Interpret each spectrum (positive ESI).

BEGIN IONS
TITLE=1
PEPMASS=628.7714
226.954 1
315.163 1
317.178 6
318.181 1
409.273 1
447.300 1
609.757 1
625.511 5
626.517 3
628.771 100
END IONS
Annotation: Likely inorganic or metal-containing ion. A better scan would help confirm this. Confidence 0.54. RT 10.7 min.

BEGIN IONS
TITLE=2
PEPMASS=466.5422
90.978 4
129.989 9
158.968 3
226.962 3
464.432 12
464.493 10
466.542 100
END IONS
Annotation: Likely inorganic or metal-containing ion. A better scan would help confirm this. Confidence 0.74. RT 10.7 min.

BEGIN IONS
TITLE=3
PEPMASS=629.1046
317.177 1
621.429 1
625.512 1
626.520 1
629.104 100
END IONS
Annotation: Likely inorganic or metal-containing ion. A better scan would help confirm this. Confidence 0.60. RT 10.7 min.

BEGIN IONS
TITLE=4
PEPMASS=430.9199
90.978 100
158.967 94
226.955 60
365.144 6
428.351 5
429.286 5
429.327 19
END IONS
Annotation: Probably not a sample metabolite as such: salt cluster ion, C6H6O12Na7+. Confidence 0.84. RT 10.9 min.

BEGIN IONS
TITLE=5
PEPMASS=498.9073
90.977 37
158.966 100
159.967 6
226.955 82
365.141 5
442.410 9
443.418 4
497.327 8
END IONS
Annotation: Probably not a sample metabolite as such: salt cluster ion, C7H3O10F6Na6+. Confidence 0.96. RT 11.0 min.

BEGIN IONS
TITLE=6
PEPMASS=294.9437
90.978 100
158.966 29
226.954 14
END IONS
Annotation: Likely inorganic or metal-containing ion. Confidence 0.80. RT 11.0 min.

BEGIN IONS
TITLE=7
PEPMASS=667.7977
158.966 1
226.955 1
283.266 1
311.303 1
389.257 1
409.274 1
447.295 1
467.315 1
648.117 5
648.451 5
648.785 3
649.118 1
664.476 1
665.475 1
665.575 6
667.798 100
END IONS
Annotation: Likely inorganic or metal-containing ion. A better scan would help confirm this. Confidence 0.74. RT 11.2 min.

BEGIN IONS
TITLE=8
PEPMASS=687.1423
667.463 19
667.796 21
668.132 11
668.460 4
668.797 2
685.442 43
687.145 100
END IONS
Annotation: Likely inorganic or metal-containing ion. A better scan would help confirm this. Confidence 0.75. RT 11.5 min.

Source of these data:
Sample origin: Homo sapiens
Mass spectrometer: impact
Preparation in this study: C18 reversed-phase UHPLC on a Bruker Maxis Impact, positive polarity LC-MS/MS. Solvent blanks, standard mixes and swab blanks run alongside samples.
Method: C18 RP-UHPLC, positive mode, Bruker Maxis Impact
Material: Stool
Dataset: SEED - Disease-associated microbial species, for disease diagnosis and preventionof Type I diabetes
